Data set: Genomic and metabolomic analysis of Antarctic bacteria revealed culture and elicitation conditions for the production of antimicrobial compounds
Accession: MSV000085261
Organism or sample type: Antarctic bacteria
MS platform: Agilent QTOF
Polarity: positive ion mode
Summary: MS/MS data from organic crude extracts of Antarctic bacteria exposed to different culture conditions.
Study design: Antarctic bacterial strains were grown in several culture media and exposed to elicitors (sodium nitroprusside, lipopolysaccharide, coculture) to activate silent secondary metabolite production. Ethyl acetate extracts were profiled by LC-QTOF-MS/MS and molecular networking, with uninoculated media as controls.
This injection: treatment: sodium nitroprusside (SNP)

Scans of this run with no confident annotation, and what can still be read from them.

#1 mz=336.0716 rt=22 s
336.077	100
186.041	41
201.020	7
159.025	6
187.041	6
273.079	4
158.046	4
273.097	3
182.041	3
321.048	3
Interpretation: No formula scored well. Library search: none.

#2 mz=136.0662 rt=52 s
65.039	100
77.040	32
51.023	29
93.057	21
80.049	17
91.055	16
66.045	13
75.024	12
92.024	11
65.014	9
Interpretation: No formula scored well. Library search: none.

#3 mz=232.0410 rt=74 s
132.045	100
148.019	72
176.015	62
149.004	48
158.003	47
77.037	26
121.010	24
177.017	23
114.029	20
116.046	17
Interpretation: Ranked ion formulas (unconfirmed): C12H10NO2S+ (score 0.71, explains 61%). Assuming C12H10NO2S+: fragments: 176.015 C9H6NOS+, 149.004 C8H5OS+, 132.045 C8H6NO+, 121.010 C7H5S+, 77.037 C6H5+. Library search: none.

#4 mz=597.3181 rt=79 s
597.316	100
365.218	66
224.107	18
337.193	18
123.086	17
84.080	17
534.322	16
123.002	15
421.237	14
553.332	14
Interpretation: Precursor loses CO2 to 553.332. By mass alone: 84.080 C5H10N+. No formula scored well. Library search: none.

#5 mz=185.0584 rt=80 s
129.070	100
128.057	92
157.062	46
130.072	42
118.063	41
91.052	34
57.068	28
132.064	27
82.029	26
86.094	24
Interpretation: By mass alone: 129.070 C10H9+. No formula scored well. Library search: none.

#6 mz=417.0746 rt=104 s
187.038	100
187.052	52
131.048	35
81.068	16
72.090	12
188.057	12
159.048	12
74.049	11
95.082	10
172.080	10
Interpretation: No formula scored well. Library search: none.

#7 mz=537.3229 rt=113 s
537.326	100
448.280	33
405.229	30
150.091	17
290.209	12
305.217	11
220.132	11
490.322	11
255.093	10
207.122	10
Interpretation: No formula scored well. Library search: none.

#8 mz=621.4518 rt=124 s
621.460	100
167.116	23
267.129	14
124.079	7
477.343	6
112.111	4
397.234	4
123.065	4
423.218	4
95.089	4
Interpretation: By mass alone: 112.111 C7H14N+. No formula scored well. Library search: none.

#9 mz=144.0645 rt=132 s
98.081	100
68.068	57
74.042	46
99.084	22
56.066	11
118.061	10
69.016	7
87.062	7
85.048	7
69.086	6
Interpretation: Tentative composition C6H10NO3+. This scan alone may not settle the call. Some main peaks are unassigned, so the spectrum may be mixed.

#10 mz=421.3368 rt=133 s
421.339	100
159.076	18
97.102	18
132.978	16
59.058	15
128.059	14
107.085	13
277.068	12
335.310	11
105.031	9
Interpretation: By mass alone: 107.085 C8H11+, 97.102 C7H13+. No formula scored well. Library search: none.

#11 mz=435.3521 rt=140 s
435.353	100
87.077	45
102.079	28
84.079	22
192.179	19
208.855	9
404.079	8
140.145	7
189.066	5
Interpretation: The ion is C24H48N2NaO3+. This ion alone may not settle the call.

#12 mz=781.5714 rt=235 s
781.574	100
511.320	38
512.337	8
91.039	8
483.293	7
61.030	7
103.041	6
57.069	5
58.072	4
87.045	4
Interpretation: By mass alone: 87.045 C4H7O2+, 57.069 C4H9+. No formula scored well. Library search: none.
